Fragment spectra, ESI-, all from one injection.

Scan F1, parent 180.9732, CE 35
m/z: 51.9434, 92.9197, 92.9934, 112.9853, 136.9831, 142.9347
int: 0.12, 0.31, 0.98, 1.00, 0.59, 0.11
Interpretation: Likely Trifluoroacetic acid, O=C(O)C(F)(F)F (C2HF3O2, [M-H+HCOONa]-). Another ion of the same compound would help confirm this. The spectrum may be mixed. It comes off at 9.1 min.
Annotated peaks: m/z 112.9853 C2F3O2- (loss of CHNaO2) | m/z 136.9831 C2HF3NaO2- (loss of CO2)

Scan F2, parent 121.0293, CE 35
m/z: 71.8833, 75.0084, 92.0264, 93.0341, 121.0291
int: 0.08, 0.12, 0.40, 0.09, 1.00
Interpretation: [M-H]- of C7H6O2; a weak lead is 4-hydroxybenzaldehyde, O=Cc1ccc(O)cc1 or something close to it. Class: Organooxygen compounds. It comes off at 9.1 min.
Chance of each structure for C7H6O2 [M-H]-: 4-hydroxybenzaldehyde, O=Cc1ccc(O)cc1: 0.49 | 3-Hydroxybenzaldehyde, O=Cc1cccc(O)c1: 0.18 | 3-(hydroxymethylidene)cyclopenta-1,4-diene-1-carbaldehyde, O=CC1=CC(=CO)C=C1: 0.04 | something else: 0.29
Annotated peaks: m/z 92.0264 C6H4O-• | m/z 93.0341 C6H5O- (loss of CO) | m/z 121.0291 C7H5O2- (precursor)

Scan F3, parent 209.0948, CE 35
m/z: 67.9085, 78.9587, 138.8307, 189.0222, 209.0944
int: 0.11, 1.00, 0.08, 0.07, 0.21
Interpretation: Ion C8H18O4P-, likely [M-H]- of C8H19O4P; structure open. Class: Organic phosphoric acids and derivatives. It comes off at 9.1 min.
Chance of each structure for C8H19O4P [M-H]-: Octyl dihydrogen phosphate, CCCCCCCCOP(=O)(O)O: 0.14 | Di-n-butyl phosphate, CCCCOP(=O)(O)OCCCC: 0.06 | something else: 0.80
Annotated peaks: m/z 78.9587 O3P- (loss of C8H18O) | m/z 209.0944 C8H18O4P- (precursor)

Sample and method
Sample origin: Homo sapiens
MS platform: Thermo Fusion Tribrid Orbitrap
Study design: The study examines how faecal microbiota transplantation combined with an anti-inflammatory diet changes the mucosal metabolome in ulcerative colitis. Recto-sigmoidal biopsies were taken from non-IBD controls and from patients before and after 7 weekly FMT-AID sessions.
Preparation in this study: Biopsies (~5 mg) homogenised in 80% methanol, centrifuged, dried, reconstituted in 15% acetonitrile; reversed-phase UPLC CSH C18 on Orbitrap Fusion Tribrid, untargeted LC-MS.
Run details: treatment: none (non-IBD control); material: colon biopsy; clinical group: non-IBD control; factor: Control
Data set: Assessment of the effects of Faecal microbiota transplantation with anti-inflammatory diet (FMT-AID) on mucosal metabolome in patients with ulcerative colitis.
